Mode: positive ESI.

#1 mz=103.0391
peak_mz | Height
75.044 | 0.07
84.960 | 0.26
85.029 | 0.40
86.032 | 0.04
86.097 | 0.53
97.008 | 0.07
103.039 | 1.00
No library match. No formula scored well. Losses from the precursor: H2O to 85.029, CO to 75.044. Fragments with one fitting formula: 85.029 C4H5O2+, 75.044 C3H7O2+. It comes off at 7.6 min.

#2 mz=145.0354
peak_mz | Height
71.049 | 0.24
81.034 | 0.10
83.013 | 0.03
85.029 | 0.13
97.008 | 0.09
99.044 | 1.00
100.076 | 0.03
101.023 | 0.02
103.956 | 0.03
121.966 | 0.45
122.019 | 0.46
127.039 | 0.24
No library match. No formula scored well. Fragments with one fitting formula: 85.029 C4H5O2+, 71.049 C4H7O+. It comes off at 7.8 min.

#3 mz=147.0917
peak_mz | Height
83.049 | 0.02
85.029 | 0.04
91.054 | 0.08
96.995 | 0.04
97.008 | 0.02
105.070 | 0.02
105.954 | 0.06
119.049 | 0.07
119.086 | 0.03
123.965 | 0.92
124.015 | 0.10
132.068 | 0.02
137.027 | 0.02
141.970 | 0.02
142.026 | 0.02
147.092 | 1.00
Best ion formula, uncertain: C9H11N2+. This spectrum alone may not be enough to confirm it. Much of the strong signal is not assigned to this ion. It comes off at 7.9 min.

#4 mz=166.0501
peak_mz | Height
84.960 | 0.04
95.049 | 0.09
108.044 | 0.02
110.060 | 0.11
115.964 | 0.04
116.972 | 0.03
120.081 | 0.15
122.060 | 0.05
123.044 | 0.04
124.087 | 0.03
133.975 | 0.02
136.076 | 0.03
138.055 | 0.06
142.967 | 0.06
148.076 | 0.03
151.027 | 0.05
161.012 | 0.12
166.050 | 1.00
Composition C8H8NO3+; not identified further. It comes off at 8.1 min.

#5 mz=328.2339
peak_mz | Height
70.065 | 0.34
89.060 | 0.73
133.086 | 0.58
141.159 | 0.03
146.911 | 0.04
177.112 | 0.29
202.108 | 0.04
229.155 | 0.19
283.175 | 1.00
Best ion formula, uncertain: C14H34NO7+. Class: Organooxygen compounds. Estimated probability 0.90. It comes off at 7.8 min.
Fragment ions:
  283.175: C12H27O7+
  177.112: C8H17O4+
  133.086: C6H13O3+
  89.060: C4H9O2+

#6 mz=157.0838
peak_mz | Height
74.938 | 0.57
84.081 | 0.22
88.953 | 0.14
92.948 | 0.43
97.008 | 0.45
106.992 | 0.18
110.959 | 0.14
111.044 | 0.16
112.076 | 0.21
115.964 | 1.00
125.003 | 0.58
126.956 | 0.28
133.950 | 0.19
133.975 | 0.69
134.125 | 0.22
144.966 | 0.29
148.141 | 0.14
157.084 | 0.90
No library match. No formula scored well. Fragments with one fitting formula: 112.076 C6H10NO+, 111.044 C6H7O2+, 84.081 C5H10N+. Often a marker: 84.081 (lysine or pipecolate immonium); isomers are possible. It comes off at 7.5 min.

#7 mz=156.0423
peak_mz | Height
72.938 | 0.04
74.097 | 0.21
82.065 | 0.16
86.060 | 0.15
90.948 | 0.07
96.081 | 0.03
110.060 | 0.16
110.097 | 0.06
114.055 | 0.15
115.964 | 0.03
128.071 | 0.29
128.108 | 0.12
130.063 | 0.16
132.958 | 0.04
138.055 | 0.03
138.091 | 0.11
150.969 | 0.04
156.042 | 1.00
Best ion formula, uncertain: C5H11KNO2+. Another ion of the same compound would help confirm this. It comes off at 7.6 min.

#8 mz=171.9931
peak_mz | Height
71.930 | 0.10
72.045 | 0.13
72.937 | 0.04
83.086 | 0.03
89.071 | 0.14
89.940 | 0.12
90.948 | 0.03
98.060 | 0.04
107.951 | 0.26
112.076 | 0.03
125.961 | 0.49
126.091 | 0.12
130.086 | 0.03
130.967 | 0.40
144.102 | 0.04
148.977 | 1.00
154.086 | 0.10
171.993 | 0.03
Reads as inorganic or metal-containing ion. Estimated probability 0.80. It comes off at 7.6 min.

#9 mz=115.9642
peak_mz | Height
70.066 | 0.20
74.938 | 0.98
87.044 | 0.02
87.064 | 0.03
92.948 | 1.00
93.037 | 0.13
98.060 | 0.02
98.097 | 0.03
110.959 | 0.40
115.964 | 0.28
Reads as inorganic or metal-containing ion. Estimated probability 0.80. It comes off at 7.9 min.

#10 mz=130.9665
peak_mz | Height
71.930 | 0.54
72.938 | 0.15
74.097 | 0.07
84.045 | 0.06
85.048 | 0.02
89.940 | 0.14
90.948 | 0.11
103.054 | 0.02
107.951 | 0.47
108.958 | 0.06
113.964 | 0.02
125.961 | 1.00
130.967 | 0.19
Reads as inorganic or metal-containing ion. Estimated probability 0.80. It comes off at 7.7 min.

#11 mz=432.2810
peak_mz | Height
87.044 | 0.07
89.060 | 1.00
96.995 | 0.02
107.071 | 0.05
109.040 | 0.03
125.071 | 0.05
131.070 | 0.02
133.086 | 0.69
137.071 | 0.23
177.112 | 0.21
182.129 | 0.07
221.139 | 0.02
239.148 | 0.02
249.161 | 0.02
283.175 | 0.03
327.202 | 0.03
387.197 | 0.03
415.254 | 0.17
Likely Nonaethylene glycol, OCCOCCOCCOCCOCCOCCOCCOCCOCCO (C18H38O10, [M+NH4]+). Class: Organooxygen compounds. Estimated probability 0.86. It comes off at 8.2 min.
Fragment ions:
  415.254: C18H39O10+
  177.112: C8H17O4+
  133.086: C6H13O3+
  107.071: C4H11O3+
  89.060: C4H9O2+
  87.044: C4H7O2+
Ranked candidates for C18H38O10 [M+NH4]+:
  Nonaethylene glycol, OCCOCCOCCOCCOCCOCCOCCOCCOCCO: 86%
  other: 14%

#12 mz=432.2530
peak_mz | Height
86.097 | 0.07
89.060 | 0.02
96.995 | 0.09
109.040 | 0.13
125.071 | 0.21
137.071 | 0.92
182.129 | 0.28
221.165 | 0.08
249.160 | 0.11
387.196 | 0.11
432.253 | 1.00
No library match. Formula candidates: C20H38N3O5S+ (93% of fragment height). Losses from the precursor: C2H7N to 387.196. Fragments with one fitting formula: 137.071 C7H9N2O+, 109.040 C5H5N2O+, 86.097 C5H12N+. It comes off at 8.1 min.

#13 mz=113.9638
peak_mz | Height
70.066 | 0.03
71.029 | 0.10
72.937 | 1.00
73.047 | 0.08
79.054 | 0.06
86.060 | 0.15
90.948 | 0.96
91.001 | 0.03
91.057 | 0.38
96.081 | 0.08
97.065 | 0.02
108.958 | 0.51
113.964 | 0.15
Reads as iron adduct ion (FeC2H4NO+). Estimated probability 0.97. It comes off at 8.2 min.

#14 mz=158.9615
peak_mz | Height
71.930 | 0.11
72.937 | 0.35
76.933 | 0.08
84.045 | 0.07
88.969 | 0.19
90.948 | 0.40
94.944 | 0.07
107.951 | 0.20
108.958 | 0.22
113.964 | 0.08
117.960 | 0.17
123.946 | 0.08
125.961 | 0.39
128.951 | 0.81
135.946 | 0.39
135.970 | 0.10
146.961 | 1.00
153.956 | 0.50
Reads as inorganic or metal-containing ion. Estimated probability 0.80. It comes off at 7.9 min.

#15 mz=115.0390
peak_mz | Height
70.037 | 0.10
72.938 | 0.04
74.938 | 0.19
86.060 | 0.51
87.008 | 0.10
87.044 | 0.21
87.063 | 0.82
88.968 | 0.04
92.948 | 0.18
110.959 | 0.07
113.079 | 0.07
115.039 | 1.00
C5H7O3+; most likely C5H6O3 as [M+H]+. No structure assigned. It comes off at 7.8 min.

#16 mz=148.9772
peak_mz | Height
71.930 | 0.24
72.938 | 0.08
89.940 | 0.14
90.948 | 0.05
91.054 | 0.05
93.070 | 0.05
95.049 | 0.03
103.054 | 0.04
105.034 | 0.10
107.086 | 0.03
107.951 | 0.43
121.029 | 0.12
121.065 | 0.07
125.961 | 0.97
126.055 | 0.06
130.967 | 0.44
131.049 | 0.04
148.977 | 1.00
Reads as iron adduct ion (FeC2H7NO3+). Estimated probability 0.97. It comes off at 7.9 min.

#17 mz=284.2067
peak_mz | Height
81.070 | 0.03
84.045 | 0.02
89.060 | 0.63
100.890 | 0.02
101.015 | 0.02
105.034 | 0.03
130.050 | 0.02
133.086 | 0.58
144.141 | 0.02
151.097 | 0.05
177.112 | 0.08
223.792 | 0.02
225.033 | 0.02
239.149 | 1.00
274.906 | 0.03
Tentatively 3,6,9,12,15-Pentaoxaheptadecan-1-ol, CCOCCOCCOCCOCCOCCO (C12H26O6, [M+NH4]+). Class: Organooxygen compounds. Estimated probability 0.54. It comes off at 7.7 min.
Fragment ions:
  239.149: C10H23O6+
  151.097: C6H15O4+
  133.086: C6H13O3+
  89.060: C4H9O2+
Ranked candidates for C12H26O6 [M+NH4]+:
  3,6,9,12,15-Pentaoxaheptadecan-1-ol, CCOCCOCCOCCOCCOCCO: 54%
  other: 46%

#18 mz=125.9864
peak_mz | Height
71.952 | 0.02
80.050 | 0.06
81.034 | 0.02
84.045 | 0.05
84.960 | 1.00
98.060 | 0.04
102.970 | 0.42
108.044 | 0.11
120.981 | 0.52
Reads as calcium adduct ion (CaC3H4NO2+). Estimated probability 0.65. It comes off at 8.0 min.

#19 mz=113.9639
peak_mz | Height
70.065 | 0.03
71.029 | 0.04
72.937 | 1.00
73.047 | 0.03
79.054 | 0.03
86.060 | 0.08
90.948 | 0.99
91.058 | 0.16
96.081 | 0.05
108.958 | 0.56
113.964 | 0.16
Reads as iron adduct ion (FeC2H4NO+). Estimated probability 0.97. It comes off at 7.8 min.

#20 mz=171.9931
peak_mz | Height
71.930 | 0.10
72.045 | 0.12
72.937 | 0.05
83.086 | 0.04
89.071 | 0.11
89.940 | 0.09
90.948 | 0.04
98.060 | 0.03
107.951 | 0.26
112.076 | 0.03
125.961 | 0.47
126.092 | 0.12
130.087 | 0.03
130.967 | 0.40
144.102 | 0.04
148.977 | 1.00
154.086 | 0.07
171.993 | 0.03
Reads as iron adduct ion (FeC4H8N2O2+). Estimated probability 0.90. It comes off at 8.1 min.

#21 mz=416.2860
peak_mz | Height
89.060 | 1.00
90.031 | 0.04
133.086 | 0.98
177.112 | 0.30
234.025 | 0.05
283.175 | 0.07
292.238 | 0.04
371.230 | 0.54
C18H42NO9+; most likely C18H38O9 as [M+NH4]+. No structure assigned. Class: Organooxygen compounds. Estimated probability 0.83. It comes off at 8.1 min.
Fragment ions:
  283.175: C12H27O7+
  177.112: C8H17O4+
  133.086: C6H13O3+
  89.060: C4H9O2+
Ranked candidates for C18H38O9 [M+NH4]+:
  3,6,9,12,15,18,21,24-octaoxahexacosan-1-ol, CCOCCOCCOCCOCCOCCOCCOCCOCCO: 41%
  other: 59%

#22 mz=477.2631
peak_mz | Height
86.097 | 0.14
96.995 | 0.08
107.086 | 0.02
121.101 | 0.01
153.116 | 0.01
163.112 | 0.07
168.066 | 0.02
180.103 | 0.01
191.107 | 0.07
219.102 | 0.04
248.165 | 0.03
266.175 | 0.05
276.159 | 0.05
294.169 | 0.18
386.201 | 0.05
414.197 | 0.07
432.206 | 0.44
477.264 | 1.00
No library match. No formula scored well. Losses from the precursor: C2H7N to 432.206, C3H9NO2 to 386.201. Fragments with one fitting formula: 163.112 C11H15O+, 86.097 C5H12N+. Often a marker: 86.097 (leucine or isoleucine immonium); isomers are possible. It comes off at 7.7 min.

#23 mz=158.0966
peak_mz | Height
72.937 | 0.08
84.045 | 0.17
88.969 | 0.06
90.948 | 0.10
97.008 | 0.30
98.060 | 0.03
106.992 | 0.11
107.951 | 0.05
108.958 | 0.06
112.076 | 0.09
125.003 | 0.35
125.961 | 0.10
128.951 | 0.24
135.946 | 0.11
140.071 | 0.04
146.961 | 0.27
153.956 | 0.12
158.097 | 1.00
Best ion formula, uncertain: C11H12N+. This spectrum alone may not be enough to confirm it. Much of the strong signal is not assigned to this ion. It comes off at 7.7 min.

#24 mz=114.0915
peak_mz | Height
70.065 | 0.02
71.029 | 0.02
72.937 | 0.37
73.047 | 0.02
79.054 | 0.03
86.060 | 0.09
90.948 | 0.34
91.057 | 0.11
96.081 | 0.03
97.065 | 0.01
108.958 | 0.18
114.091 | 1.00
Best ion formula, uncertain: C6H12NO+. It comes off at 8.1 min.

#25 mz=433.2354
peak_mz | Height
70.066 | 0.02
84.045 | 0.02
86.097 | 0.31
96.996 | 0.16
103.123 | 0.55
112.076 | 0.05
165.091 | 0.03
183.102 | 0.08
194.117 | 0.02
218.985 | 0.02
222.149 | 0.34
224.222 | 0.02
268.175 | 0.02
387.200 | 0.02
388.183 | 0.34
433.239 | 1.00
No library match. No formula scored well. Fragments with one fitting formula: 112.076 C6H10NO+, 103.123 C5H15N2+, 86.097 C5H12N+. Often a marker: 86.097 (leucine or isoleucine immonium); isomers are possible. It comes off at 7.7 min.

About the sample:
Acquired on: Q Exactive
Method: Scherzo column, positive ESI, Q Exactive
Run type: blank
Project: Tomato Endophyte Positive Mode
Keywords: Tomato, Endophyte
Accession: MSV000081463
